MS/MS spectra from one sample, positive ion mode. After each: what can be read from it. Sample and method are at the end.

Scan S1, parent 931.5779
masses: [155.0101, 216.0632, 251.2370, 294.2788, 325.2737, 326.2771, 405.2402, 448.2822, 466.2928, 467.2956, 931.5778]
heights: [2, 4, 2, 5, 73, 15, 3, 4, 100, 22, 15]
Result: Tentative composition C44H89N2O14P2+. Class: Glycerophospholipids. Estimated probability 0.81. Observed at 751 s.
Assigned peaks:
216.0632 C5H15NO6P+
294.2788 C19H36NO+
325.2737 C20H37O3+
931.5778 C44H89N2O14P2+ precursor

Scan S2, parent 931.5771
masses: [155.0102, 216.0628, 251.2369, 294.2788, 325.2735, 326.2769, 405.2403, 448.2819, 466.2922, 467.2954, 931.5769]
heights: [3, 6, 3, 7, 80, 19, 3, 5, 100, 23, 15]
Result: Tentative composition C44H89N2O14P2+. Class: Glycerophospholipids. Estimated probability 0.81. Observed at 752 s.
Assigned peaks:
216.0628 C5H15NO6P+
294.2788 C19H36NO+
325.2735 C20H37O3+
466.2922 C22H45NO7P+
931.5769 C44H89N2O14P2+ precursor

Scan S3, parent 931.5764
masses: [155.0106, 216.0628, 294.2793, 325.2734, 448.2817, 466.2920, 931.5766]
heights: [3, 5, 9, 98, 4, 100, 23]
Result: Tentative composition C44H89N2O14P2+. Estimated probability 0.81. Observed at 758 s.
Assigned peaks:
216.0628 C5H15NO6P+
294.2793 C19H36NO+
325.2734 C20H37O3+
466.2920 C22H45NO7P+
931.5766 C44H89N2O14P2+ precursor

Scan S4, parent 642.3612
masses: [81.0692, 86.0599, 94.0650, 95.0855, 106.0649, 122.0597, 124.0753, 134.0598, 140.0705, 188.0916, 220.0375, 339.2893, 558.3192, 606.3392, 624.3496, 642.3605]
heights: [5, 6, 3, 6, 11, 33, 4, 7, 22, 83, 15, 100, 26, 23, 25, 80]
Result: Neutral losses: H2O to 624.3496, 2 H2O to 606.3392. Low-mass fragments fit 140.0705 C7H10NO2+, 122.0597 C7H8NO+, 106.0649 C7H8N+, 95.0855 C7H11+, 86.0599 C4H8NO+, 81.0692 C6H9+. Observed at 761 s.

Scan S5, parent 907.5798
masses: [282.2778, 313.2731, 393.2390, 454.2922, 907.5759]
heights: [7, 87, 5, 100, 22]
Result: Tentative composition C42H89N2O14P2+. Estimated probability 0.75. Observed at 764 s.
Assigned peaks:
282.2778 C18H36NO+
313.2731 C19H37O3+
454.2922 C21H45NO7P+
907.5759 C42H89N2O14P2+ precursor

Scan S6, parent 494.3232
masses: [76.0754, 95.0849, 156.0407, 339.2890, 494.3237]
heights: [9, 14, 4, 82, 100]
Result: Tentative composition C24H49NO7P+. Class: Glycerophospholipids. Estimated probability 0.64. Observed at 787 s.
Assigned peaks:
95.0849 C7H11+
156.0407 C3H11NO4P+
339.2890 C21H39O3+
494.3237 C24H49NO7P+ precursor

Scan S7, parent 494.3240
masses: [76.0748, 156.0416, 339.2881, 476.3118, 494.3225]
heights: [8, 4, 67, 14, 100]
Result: Tentatively the lipid LPE 19:1 (C24H48NO7P, [M+H]+). A better scan would help confirm this. Estimated probability 0.69. Observed at 790 s.
Assigned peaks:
76.0748 C3H10NO+
156.0416 C3H11NO4P+
339.2881 C21H39O3+
476.3118 C24H47NO6P+ loss of H2O
494.3225 C24H49NO7P+ precursor

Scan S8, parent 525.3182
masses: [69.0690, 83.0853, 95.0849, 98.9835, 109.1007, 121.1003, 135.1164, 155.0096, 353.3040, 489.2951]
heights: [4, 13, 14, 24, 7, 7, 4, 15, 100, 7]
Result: Tentatively the lipid LPG 19:1 (C25H49O9P, [M+H]+). Estimated probability 0.62. Observed at 807 s.
Assigned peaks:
69.0690 C5H9+
83.0853 C6H11+
95.0849 C7H11+
98.9835 H4O4P+
109.1007 C8H13+
121.1003 C9H13+
135.1164 C10H15+
155.0096 C3H8O5P+
353.3040 C22H41O3+
489.2951 C25H46O7P+ loss of 2 H2O

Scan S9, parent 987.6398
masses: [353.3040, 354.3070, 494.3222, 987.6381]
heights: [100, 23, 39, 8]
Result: Tentative composition C48H97N2O14P2+. Class: Glycerophospholipids. Estimated probability 0.83. Observed at 808 s.
Assigned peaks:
353.3040 C22H41O3+
494.3222 C24H49NO7P+
987.6381 C48H97N2O14P2+ precursor

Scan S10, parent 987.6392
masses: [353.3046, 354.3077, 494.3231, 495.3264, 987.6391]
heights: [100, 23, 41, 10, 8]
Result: Tentative composition C48H97N2O14P2+. Class: Glycerophospholipids. Estimated probability 0.83. Observed at 809 s.
Assigned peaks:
353.3046 C22H41O3+
494.3231 C24H49NO7P+
987.6391 C48H97N2O14P2+ precursor

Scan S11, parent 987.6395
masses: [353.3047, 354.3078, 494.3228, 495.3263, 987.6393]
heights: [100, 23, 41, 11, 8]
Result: Tentative composition C48H97N2O14P2+. Class: Glycerophospholipids. Estimated probability 0.83. Observed at 810 s.
Assigned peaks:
353.3047 C22H41O3+
494.3228 C24H49NO7P+
987.6393 C48H97N2O14P2+ precursor

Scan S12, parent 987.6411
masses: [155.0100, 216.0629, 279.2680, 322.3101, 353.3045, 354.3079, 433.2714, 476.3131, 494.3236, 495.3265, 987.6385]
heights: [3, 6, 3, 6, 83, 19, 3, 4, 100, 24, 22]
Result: Tentative composition C48H97N2O14P2+. Class: Glycerophospholipids. Estimated probability 0.83. Observed at 823 s.
Assigned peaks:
216.0629 C5H15NO6P+
322.3101 C21H40NO+
353.3045 C22H41O3+
987.6385 C48H97N2O14P2+ precursor

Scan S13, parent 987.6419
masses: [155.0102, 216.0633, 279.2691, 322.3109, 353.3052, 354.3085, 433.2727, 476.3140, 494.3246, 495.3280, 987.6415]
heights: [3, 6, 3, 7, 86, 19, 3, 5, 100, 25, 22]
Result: Tentative composition C48H97N2O14P2+. Class: Glycerophospholipids. Estimated probability 0.83. Observed at 826 s.
Assigned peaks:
216.0633 C5H15NO6P+
322.3109 C21H40NO+
353.3052 C22H41O3+
987.6415 C48H97N2O14P2+ precursor

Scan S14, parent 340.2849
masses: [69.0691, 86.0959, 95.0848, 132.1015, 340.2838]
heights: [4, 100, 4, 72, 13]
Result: C20H38NO3+; most likely C20H37NO3 as [M+H]+. No structure assigned. Class: Carboxylic acids and derivatives. Estimated probability 0.96. Observed at 864 s.
Assigned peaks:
86.0959 C5H12N+
95.0848 C7H11+
132.1015 C6H14NO2+
340.2838 C20H38NO3+ precursor

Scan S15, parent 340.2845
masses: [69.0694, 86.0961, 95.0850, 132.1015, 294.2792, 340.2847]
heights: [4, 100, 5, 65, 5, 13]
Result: C20H38NO3+; most likely C20H37NO3 as [M+H]+. No structure assigned. Class: Carboxylic acids and derivatives. Estimated probability 0.96. Observed at 865 s.
Assigned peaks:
86.0961 C5H12N+
95.0850 C7H11+
132.1015 C6H14NO2+
294.2792 C19H36NO+ loss of CH2O2
340.2847 C20H38NO3+ precursor

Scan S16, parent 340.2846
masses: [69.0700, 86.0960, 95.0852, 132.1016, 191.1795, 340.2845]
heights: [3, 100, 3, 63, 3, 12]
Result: C20H38NO3+; most likely C20H37NO3 as [M+H]+. No structure assigned. Class: Carboxylic acids and derivatives. Estimated probability 0.96. Observed at 867 s.
Assigned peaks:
86.0960 C5H12N+
132.1016 C6H14NO2+
340.2845 C20H38NO3+ precursor

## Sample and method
Organism or sample type: Halomonas
Mass spectrometer: impact II
Study design: Bacteria isolated from Scleractinia corals were cultured on agar or in broth and extracted, either wet or lyophilized. Extracts were tested for activity against pathogenic Vibrio, relevant to Stony Coral Tissue Loss Disease. Media, solvent and LC-MS blanks are included.
Sample: extract: Lyophilized; strain: McH1-25; medium: broth
Dataset: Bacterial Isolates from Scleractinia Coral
